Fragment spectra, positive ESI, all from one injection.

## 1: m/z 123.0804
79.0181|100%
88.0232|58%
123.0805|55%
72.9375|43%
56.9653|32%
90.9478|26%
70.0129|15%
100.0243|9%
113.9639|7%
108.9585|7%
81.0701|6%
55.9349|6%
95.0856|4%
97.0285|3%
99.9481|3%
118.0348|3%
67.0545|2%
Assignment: Ion C8H11O+, likely [M+H]+ of C8H10O; structure open. Much of the strong signal is not assigned to this ion. Retention time: 5.8 min.

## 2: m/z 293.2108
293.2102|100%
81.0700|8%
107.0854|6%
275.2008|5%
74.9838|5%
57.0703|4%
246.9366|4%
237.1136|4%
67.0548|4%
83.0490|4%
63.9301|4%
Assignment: Best ion formula, uncertain: C18H29O3+. Retention time: 6.0 min.
Peaks:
  293.2102 C18H29O3+ precursor
  275.2008 C18H27O2+ loss of H2O
  107.0854 C8H11+
  83.0490 C5H7O+
  81.0700 C6H9+
  67.0548 C5H7+
  57.0703 C4H9+

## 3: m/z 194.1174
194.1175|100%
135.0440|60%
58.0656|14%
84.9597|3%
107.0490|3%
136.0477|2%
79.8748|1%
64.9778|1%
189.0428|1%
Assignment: Tentatively (4-carboxyphenyl)methyl-trimethylazanium, C[N+](C)(C)Cc1ccc(C(=O)O)cc1 (C11H16NO2, [M]+). Retention time: 6.2 min.
Structure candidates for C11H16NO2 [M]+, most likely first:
  (4-carboxyphenyl)methyl-trimethylazanium, C[N+](C)(C)Cc1ccc(C(=O)O)cc1: 0.57
  (3-carboxyphenyl)methyl-trimethylazanium, C[N+](C)(C)Cc1cccc(C(=O)O)c1: 0.06
  not listed: 0.37
Peaks:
  194.1175 C11H16NO2+ precursor
  135.0440 C8H7O2+ loss of C3H9N
  107.0490 C7H7O+ loss of C4H9NO
  58.0656 C3H8N+

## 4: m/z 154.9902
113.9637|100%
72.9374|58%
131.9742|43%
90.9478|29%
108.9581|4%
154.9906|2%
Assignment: Reads as inorganic or metal-containing ion. Retention time: 6.3 min.

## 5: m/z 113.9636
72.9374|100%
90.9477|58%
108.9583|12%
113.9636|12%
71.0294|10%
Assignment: Reads as iron adduct ion (FeC2H4NO+). Retention time: 6.3 min.

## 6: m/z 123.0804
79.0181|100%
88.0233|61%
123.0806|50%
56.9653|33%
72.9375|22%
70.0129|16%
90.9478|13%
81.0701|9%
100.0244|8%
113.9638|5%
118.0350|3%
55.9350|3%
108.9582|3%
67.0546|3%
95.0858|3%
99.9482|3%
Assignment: Ion C8H11O+, likely [M+H]+ of C8H10O; structure open. Retention time: 6.3 min.

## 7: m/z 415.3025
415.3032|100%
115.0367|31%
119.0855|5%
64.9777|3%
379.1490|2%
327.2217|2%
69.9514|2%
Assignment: By mass alone: 119.0855 C9H11+. No confident formula. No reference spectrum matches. Retention time: 6.3 min.

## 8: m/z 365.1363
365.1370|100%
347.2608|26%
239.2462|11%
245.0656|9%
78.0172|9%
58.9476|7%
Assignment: Best ion formula, uncertain: C20H22NaO5+. A better scan would help confirm this. Retention time: 6.5 min.

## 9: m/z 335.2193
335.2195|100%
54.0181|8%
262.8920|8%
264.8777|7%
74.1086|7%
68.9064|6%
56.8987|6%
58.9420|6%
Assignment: Best ion formula, uncertain: C18H32NaO4+. A better scan would help confirm this. Retention time: 6.5 min.

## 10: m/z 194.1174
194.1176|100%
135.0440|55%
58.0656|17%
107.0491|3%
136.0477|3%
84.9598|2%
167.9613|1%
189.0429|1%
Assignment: Tentatively (4-carboxyphenyl)methyl-trimethylazanium, C[N+](C)(C)Cc1ccc(C(=O)O)cc1 (C11H16NO2, [M]+). Retention time: 6.7 min.
Structure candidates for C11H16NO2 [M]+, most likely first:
  (4-carboxyphenyl)methyl-trimethylazanium, C[N+](C)(C)Cc1ccc(C(=O)O)cc1: 0.58
  (3-carboxyphenyl)methyl-trimethylazanium, C[N+](C)(C)Cc1cccc(C(=O)O)c1: 0.06
  not listed: 0.36
Peaks:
  194.1176 C11H16NO2+ precursor
  135.0440 C8H7O2+ loss of C3H9N
  107.0491 C7H7O+ loss of C4H9NO
  58.0656 C3H8N+

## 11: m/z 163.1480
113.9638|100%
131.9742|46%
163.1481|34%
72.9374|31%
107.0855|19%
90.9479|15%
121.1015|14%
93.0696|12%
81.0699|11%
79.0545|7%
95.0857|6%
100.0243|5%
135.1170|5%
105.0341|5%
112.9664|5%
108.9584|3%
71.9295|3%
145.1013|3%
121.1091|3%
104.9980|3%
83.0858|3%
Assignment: Ion formula C12H19+; adduct and structure open. A better scan would help confirm this. Much of the strong signal is not assigned to this ion. Retention time: 6.8 min.

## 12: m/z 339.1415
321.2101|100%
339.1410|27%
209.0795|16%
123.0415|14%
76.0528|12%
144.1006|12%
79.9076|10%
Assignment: Best ion formula, uncertain: C15H24NaO7+. This ion alone may not settle the call. Retention time: 6.8 min.

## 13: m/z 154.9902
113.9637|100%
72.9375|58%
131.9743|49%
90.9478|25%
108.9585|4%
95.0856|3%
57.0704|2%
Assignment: Reads as inorganic or metal-containing ion. Retention time: 6.8 min.

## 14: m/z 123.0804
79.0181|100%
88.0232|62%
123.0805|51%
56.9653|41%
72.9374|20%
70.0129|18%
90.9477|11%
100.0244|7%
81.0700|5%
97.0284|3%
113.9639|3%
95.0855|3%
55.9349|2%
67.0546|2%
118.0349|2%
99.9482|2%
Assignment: Ion C8H11O+, likely [M+H]+ of C8H10O; structure open. Much of the strong signal is not assigned to this ion. Retention time: 6.9 min.

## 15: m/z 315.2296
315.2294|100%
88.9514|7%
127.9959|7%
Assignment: Best ion formula, uncertain: C19H32NaO2+. This ion alone may not settle the call. Retention time: 6.9 min.

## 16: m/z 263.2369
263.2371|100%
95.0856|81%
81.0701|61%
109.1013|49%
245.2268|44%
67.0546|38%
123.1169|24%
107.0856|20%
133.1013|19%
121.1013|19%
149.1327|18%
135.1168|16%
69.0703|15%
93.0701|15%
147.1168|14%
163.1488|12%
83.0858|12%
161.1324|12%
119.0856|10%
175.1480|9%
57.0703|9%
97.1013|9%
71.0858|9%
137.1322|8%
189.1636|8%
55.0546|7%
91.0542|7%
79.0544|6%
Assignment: Ion formula C18H31O+; adduct and structure open. Retention time: 7.0 min.
Peaks:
  263.2371 C18H31O+ precursor
  245.2268 C18H29+ loss of H2O
  189.1636 C14H21+ loss of C4H10O
  175.1480 C13H19+ loss of C5H12O
  163.1488 C12H19+
  161.1324 C12H17+
  149.1327 C11H17+
  147.1168 C11H15+
  137.1322 C10H17+
  135.1168 C10H15+
  133.1013 C10H13+
  123.1169 C9H15+
  121.1013 C9H13+
  119.0856 C9H11+
  109.1013 C8H13+
  107.0856 C8H11+
  97.1013 C7H13+
  95.0856 C7H11+
  93.0701 C7H9+
  91.0542 C7H7+
  83.0858 C6H11+
  81.0701 C6H9+
  79.0544 C6H7+
  71.0858 C5H11+
  69.0703 C5H9+
  67.0546 C5H7+
  57.0703 C4H9+
  55.0546 C4H7+

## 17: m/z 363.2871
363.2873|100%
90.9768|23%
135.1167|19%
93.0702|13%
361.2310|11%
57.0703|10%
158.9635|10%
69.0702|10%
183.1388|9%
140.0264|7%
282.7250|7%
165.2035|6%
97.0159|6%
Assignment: Best ion formula, uncertain: C21H40NaO3+. This ion alone may not settle the call. Retention time: 7.0 min.

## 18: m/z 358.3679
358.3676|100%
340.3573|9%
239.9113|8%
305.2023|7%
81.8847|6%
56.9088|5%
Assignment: Ion formula C22H48NO2+; adduct and structure open. Retention time: 7.2 min.

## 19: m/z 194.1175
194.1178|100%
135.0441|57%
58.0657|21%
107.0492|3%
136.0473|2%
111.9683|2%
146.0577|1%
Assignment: Tentatively (4-carboxyphenyl)methyl-trimethylazanium, C[N+](C)(C)Cc1ccc(C(=O)O)cc1 (C11H16NO2, [M]+). Retention time: 7.2 min.
Structure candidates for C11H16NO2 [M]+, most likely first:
  (4-carboxyphenyl)methyl-trimethylazanium, C[N+](C)(C)Cc1ccc(C(=O)O)cc1: 0.58
  (3-carboxyphenyl)methyl-trimethylazanium, C[N+](C)(C)Cc1cccc(C(=O)O)c1: 0.06
  not listed: 0.36
Peaks:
  194.1178 C11H16NO2+ precursor
  135.0441 C8H7O2+ loss of C3H9N
  107.0492 C7H7O+ loss of C4H9NO
  58.0657 C3H8N+

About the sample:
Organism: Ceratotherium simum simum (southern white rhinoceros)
Mass spectrometer: Q Exactive
Setting: zoo
Method: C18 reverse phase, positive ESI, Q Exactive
Latitude and longitude as deposited: 32.88 N, 117.23 W
Extract: methanol-water (1:1)
Sex: female
Health: healthy
Material: feces
Project: SD Zoo - Rhino fecal samples 2019
